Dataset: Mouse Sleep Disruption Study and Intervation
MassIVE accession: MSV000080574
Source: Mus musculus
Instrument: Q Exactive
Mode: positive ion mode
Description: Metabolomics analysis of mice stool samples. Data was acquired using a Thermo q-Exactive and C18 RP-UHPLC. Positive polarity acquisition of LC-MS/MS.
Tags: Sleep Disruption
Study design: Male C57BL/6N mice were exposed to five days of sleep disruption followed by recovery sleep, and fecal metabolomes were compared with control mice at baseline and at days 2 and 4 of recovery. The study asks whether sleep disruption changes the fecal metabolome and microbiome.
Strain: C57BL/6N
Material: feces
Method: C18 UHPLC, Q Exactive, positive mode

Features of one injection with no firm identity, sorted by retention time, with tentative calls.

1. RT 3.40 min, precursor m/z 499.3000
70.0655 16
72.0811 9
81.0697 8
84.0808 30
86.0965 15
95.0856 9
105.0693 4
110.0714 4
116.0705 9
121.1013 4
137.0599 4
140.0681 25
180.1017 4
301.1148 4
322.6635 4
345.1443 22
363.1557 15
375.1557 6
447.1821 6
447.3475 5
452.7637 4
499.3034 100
Low-mass fragments fit 121.1013 C9H13+, 116.0705 C5H10NO2+, 105.0693 C8H9+, 95.0856 C7H11+, 86.0965 C5H12N+, 84.0808 C5H10N+, 81.0697 C6H9+, 72.0811 C4H10N+, 70.0655 C4H8N+. Commonly read as 86.0965 (leucine or isoleucine immonium), 84.0808 (lysine or pipecolate immonium), 70.0655 (proline immonium), though other structures fit.

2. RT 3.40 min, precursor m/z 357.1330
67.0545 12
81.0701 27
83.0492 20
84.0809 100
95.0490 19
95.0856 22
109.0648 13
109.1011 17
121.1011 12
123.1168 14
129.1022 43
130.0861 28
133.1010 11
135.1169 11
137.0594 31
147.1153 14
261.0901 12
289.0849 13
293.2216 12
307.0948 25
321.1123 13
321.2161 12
Precursor loses 2 H2O to 321.1123. Low-mass fragments fit 135.1169 C10H15+, 133.1010 C10H13+, 123.1168 C9H15+, 121.1011 C9H13+, 109.1011 C8H13+, 95.0856 C7H11+, 84.0809 C5H10N+, 81.0701 C6H9+, 67.0545 C5H7+. Commonly read as 84.0809 (lysine or pipecolate immonium), though other structures fit.

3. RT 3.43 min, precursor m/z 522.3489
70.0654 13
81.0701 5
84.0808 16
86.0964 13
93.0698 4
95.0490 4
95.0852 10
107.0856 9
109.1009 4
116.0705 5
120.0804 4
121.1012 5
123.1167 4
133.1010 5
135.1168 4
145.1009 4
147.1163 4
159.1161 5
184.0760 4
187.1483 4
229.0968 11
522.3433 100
Low-mass fragments fit 159.1161 C12H15+, 147.1163 C11H15+, 145.1009 C11H13+, 135.1168 C10H15+, 133.1010 C10H13+, 123.1167 C9H15+, 121.1012 C9H13+, 120.0804 C8H10N+, 116.0705 C5H10NO2+, 109.1009 C8H13+, 107.0856 C8H11+, 95.0852 C7H11+, 93.0698 C7H9+, 86.0964 C5H12N+, 84.0808 C5H10N+, 81.0701 C6H9+, 70.0654 C4H8N+. Commonly read as 120.0804 (phenylalanine immonium), 84.0808 (lysine or pipecolate immonium), 70.0654 (proline immonium), though other structures fit.

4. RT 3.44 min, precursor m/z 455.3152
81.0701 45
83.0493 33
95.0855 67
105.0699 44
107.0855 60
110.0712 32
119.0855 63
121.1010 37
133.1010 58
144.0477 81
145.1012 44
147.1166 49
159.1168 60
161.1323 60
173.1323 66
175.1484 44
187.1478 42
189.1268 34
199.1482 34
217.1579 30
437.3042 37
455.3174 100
Precursor loses H2O to 437.3042. Low-mass fragments fit 173.1323 C13H17+, 161.1323 C12H17+, 159.1168 C12H15+, 147.1166 C11H15+, 145.1012 C11H13+, 133.1010 C10H13+, 121.1010 C9H13+, 119.0855 C9H11+, 107.0855 C8H11+, 105.0699 C8H9+, 95.0855 C7H11+, 83.0493 C5H7O+, 81.0701 C6H9+.

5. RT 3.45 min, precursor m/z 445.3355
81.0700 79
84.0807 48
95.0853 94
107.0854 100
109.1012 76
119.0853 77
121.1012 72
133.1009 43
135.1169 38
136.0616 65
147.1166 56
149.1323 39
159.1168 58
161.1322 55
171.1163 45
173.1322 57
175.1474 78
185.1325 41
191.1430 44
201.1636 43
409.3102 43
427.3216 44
Low-mass fragments fit 173.1322 C13H17+, 171.1163 C13H15+, 161.1322 C12H17+, 159.1168 C12H15+, 149.1323 C11H17+, 147.1166 C11H15+, 135.1169 C10H15+, 133.1009 C10H13+, 121.1012 C9H13+, 119.0853 C9H11+, 109.1012 C8H13+, 107.0854 C8H11+, 95.0853 C7H11+, 84.0807 C5H10N+, 81.0700 C6H9+. Commonly read as 84.0807 (lysine or pipecolate immonium), though other structures fit. Ranked ion formulas (unconfirmed): C28H46ClN2+ (score 0.08, explains 86%).

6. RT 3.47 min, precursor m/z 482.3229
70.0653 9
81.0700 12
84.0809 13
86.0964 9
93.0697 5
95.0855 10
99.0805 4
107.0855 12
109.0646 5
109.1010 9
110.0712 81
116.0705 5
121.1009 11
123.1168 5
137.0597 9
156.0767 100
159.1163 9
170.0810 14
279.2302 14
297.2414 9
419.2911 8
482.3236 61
Low-mass fragments fit 159.1163 C12H15+, 121.1009 C9H13+, 109.1010 C8H13+, 107.0855 C8H11+, 95.0855 C7H11+, 86.0964 C5H12N+, 84.0809 C5H10N+, 81.0700 C6H9+, 70.0653 C4H8N+.

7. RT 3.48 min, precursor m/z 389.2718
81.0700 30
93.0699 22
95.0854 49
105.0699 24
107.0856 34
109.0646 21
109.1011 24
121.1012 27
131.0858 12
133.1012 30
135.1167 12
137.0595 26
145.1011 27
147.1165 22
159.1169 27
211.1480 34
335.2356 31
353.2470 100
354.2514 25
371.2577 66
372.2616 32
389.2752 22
Low-mass fragments fit 159.1169 C12H15+, 147.1165 C11H15+, 145.1011 C11H13+, 135.1167 C10H15+, 133.1012 C10H13+, 131.0858 C10H11+, 121.1012 C9H13+, 109.1011 C8H13+, 107.0856 C8H11+, 105.0699 C8H9+, 95.0854 C7H11+, 93.0699 C7H9+, 81.0700 C6H9+.

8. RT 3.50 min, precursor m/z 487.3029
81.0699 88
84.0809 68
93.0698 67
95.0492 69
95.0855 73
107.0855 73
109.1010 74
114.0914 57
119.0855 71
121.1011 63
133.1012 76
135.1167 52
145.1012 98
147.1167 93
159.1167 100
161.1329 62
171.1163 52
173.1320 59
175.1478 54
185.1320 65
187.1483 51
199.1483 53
Low-mass fragments fit 173.1320 C13H17+, 171.1163 C13H15+, 161.1329 C12H17+, 159.1167 C12H15+, 147.1167 C11H15+, 145.1012 C11H13+, 135.1167 C10H15+, 133.1012 C10H13+, 121.1011 C9H13+, 119.0855 C9H11+, 109.1010 C8H13+, 107.0855 C8H11+, 95.0855 C7H11+, 93.0698 C7H9+, 84.0809 C5H10N+, 81.0699 C6H9+. Commonly read as 84.0809 (lysine or pipecolate immonium), though other structures fit.

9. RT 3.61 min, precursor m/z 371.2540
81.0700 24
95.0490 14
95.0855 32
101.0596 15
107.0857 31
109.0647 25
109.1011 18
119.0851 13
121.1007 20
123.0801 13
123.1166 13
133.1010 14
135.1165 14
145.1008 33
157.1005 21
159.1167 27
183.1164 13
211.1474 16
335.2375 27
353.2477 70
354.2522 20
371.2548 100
Low-mass fragments fit 159.1167 C12H15+, 157.1005 C12H13+, 145.1008 C11H13+, 135.1165 C10H15+, 133.1010 C10H13+, 123.1166 C9H15+, 121.1007 C9H13+, 119.0851 C9H11+, 109.1011 C8H13+, 107.0857 C8H11+, 95.0855 C7H11+, 81.0700 C6H9+.

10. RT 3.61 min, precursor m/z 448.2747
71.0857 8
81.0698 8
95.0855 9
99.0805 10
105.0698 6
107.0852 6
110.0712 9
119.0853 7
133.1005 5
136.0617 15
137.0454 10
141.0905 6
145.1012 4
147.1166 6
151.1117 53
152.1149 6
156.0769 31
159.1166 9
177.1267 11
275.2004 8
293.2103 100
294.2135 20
Low-mass fragments fit 159.1166 C12H15+, 147.1166 C11H15+, 119.0853 C9H11+, 107.0852 C8H11+, 105.0698 C8H9+, 95.0855 C7H11+, 81.0698 C6H9+, 71.0857 C5H11+.

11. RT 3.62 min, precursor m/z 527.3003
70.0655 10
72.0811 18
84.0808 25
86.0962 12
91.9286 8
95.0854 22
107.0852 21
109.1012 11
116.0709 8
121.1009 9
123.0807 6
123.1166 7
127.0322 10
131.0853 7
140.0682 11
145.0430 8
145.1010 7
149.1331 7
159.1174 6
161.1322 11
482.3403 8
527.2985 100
Low-mass fragments fit 161.1322 C12H17+, 159.1174 C12H15+, 149.1331 C11H17+, 145.1010 C11H13+, 131.0853 C10H11+, 123.1166 C9H15+, 123.0807 C8H11O+, 121.1009 C9H13+, 116.0709 C5H10NO2+, 109.1012 C8H13+, 107.0852 C8H11+, 95.0854 C7H11+, 86.0962 C5H12N+, 84.0808 C5H10N+, 72.0811 C4H10N+, 70.0655 C4H8N+. Commonly read as 86.0962 (leucine or isoleucine immonium), 84.0808 (lysine or pipecolate immonium), 70.0655 (proline immonium), though other structures fit.

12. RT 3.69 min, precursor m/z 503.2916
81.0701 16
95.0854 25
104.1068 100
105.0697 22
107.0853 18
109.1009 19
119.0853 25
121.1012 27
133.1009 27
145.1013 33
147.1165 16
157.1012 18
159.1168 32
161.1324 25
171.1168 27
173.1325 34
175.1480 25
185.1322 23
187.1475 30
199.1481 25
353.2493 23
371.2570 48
Low-mass fragments fit 173.1325 C13H17+, 171.1168 C13H15+, 161.1324 C12H17+, 159.1168 C12H15+, 157.1012 C12H13+, 147.1165 C11H15+, 145.1013 C11H13+, 133.1009 C10H13+, 121.1012 C9H13+, 119.0853 C9H11+, 109.1009 C8H13+, 107.0853 C8H11+, 105.0697 C8H9+, 104.1068 C5H14NO+, 95.0854 C7H11+, 81.0701 C6H9+. Commonly read as 104.1068 (choline), though other structures fit.

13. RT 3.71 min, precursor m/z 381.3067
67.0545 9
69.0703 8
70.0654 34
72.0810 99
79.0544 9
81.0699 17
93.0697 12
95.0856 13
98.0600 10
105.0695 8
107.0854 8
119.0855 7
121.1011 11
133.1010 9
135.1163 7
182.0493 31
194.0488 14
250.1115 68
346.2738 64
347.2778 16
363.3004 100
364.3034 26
Low-mass fragments fit 135.1163 C10H15+, 133.1010 C10H13+, 121.1011 C9H13+, 119.0855 C9H11+, 107.0854 C8H11+, 105.0695 C8H9+, 95.0856 C7H11+, 93.0697 C7H9+, 81.0699 C6H9+, 79.0544 C6H7+, 72.0810 C4H10N+, 70.0654 C4H8N+, 69.0703 C5H9+, 67.0545 C5H7+. Commonly read as 70.0654 (proline immonium), though other structures fit.

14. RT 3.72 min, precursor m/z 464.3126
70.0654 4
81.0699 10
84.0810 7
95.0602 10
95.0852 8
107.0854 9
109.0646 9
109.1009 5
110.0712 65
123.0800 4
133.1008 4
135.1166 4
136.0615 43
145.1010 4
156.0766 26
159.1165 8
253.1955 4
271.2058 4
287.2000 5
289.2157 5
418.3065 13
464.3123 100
The ion is C25H42N3O5+. This scan alone may not settle the call. Confidence 0.92.
Peak formulas, by exact mass: m/z 70.0654 C4H8N+; m/z 81.0699 C6H9+; m/z 84.0810 C5H10N+; m/z 95.0602 C5H7N2+; m/z 95.0852 C7H11+; m/z 107.0854 C8H11+; m/z 109.0646 C7H9O+; m/z 109.1009 C8H13+; m/z 110.0712 C5H8N3+; m/z 123.0800 C8H11O+; m/z 133.1008 C10H13+; m/z 135.1166 C10H15+; m/z 145.1010 C11H13+; m/z 156.0766 C6H10N3O2+; m/z 159.1165 C12H15+; m/z 253.1955 C19H25+; m/z 271.2058 C19H27O+ loss of C6H15N3O4; m/z 287.2000 C19H27O2+ loss of C6H15N3O3; m/z 289.2157 C19H29O2+ loss of C6H13N3O3; m/z 418.3065 C24H40N3O3+ loss of CH2O2; m/z 464.3123 C25H42N3O5+ precursor

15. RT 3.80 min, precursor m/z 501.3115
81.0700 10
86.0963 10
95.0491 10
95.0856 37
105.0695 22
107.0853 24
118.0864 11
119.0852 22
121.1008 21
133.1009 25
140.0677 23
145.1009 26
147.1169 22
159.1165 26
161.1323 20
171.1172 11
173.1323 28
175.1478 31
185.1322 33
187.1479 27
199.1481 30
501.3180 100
Low-mass fragments fit 173.1323 C13H17+, 171.1172 C13H15+, 161.1323 C12H17+, 159.1165 C12H15+, 147.1169 C11H15+, 145.1009 C11H13+, 133.1009 C10H13+, 121.1008 C9H13+, 119.0852 C9H11+, 118.0864 C5H12NO2+, 107.0853 C8H11+, 105.0695 C8H9+, 95.0856 C7H11+, 86.0963 C5H12N+, 81.0700 C6H9+. Commonly read as 86.0963 (leucine or isoleucine immonium), though other structures fit.

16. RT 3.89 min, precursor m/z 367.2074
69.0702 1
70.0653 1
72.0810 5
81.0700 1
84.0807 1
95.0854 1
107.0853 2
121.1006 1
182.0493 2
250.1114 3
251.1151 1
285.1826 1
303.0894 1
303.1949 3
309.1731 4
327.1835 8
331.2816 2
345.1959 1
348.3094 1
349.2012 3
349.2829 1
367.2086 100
Low-mass fragments fit 121.1006 C9H13+, 107.0853 C8H11+, 95.0854 C7H11+, 84.0807 C5H10N+, 81.0700 C6H9+, 72.0810 C4H10N+, 70.0653 C4H8N+, 69.0702 C5H9+.

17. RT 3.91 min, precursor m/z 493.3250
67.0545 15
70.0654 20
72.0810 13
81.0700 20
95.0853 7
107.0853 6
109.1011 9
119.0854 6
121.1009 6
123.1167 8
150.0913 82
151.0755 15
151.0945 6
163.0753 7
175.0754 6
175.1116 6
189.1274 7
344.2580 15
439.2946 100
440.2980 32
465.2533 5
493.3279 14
Tentative composition C27H45N2O6+. Confidence 0.78.
Peak formulas, by exact mass: m/z 67.0545 C5H7+; m/z 70.0654 C4H8N+; m/z 72.0810 C4H10N+; m/z 81.0700 C6H9+; m/z 95.0853 C7H11+; m/z 107.0853 C8H11+; m/z 109.1011 C8H13+; m/z 119.0854 C9H11+; m/z 121.1009 C9H13+; m/z 123.1167 C9H15+; m/z 150.0913 C9H12NO+; m/z 151.0755 C9H11O2+; m/z 163.0753 C10H11O2+; m/z 175.0754 C11H11O2+; m/z 175.1116 C12H15O+; m/z 189.1274 C13H17O+; m/z 344.2580 C22H34NO2+ loss of C5H11NO4; m/z 439.2946 C27H39N2O3+ loss of 3 H2O; m/z 493.3279 C27H45N2O6+ precursor

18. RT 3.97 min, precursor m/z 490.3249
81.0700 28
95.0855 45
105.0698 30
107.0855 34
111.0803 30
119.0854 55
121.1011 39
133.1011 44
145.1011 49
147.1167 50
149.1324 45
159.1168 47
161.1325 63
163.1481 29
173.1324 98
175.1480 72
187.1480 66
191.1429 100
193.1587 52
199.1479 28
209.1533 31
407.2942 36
Tentatively CC1(C)CCC2(C(=O)O)CCC3=C(CCC4C3(C)CCC3C4(C)CC(O)C(O)C3(C)C(=O)O)C2C1 or a related isomer (C29H44O6, [M+H]+). The selected precursor is its M+1 isotope peak. Confidence 0.51.

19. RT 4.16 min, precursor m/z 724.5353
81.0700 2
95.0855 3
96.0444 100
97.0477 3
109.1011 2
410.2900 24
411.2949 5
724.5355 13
Ranked ion formulas (unconfirmed): C41H74NO9+ (score 0.59, explains 92%). Top candidate: [M+H]+ of C41H73NO9. Assuming C41H74NO9+: peaks explained: 410.2900 C23H40NO5+, 96.0444 C5H6NO+.

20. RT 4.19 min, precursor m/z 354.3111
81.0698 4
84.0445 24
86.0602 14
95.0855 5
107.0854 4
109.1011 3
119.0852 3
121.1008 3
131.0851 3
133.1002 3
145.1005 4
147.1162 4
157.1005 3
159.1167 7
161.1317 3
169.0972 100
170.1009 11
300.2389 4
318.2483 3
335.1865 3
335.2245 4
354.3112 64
Tentatively N-[3-(dodecylamino)propyl]-5-oxopyrrolidine-2-carboxamide, CCCCCCCCCCCCNCCCNC(=O)C1CCC(=O)N1 or a related isomer (C20H39N3O2, [M+H]+). Confidence 0.69.
Chance of each structure for C20H39N3O2 [M+H]+: 69% N-[3-(dodecylamino)propyl]-5-oxopyrrolidine-2-carboxamide, CCCCCCCCCCCCNCCCNC(=O)C1CCC(=O)N1; 31% something else
Peak formulas, by exact mass: m/z 84.0445 C4H6NO+; m/z 86.0602 C4H8NO+; m/z 95.0855 C7H11+; m/z 159.1167 C12H15+ loss of C8H25N3O2; m/z 169.0972 C8H13N2O2+ loss of C12H27N; m/z 354.3112 C20H40N3O2+ precursor

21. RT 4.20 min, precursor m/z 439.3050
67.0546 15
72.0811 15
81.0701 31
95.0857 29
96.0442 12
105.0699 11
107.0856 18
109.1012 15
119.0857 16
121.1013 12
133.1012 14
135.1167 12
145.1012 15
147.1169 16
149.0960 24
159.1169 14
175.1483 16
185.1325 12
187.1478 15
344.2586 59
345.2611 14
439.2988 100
Low-mass fragments fit 159.1169 C12H15+, 147.1169 C11H15+, 145.1012 C11H13+, 135.1167 C10H15+, 133.1012 C10H13+, 121.1013 C9H13+, 119.0857 C9H11+, 109.1012 C8H13+, 107.0856 C8H11+, 105.0699 C8H9+, 95.0857 C7H11+, 81.0701 C6H9+, 72.0811 C4H10N+, 67.0546 C5H7+.

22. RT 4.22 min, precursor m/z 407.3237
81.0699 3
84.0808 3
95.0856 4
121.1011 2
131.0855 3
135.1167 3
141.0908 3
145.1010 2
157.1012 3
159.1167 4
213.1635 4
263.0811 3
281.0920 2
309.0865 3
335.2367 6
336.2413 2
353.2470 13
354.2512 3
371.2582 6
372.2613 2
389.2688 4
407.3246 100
Low-mass fragments fit 159.1167 C12H15+, 157.1012 C12H13+, 145.1010 C11H13+, 135.1167 C10H15+, 131.0855 C10H11+, 121.1011 C9H13+, 95.0856 C7H11+, 84.0808 C5H10N+, 81.0699 C6H9+. Commonly read as 84.0808 (lysine or pipecolate immonium), though other structures fit.
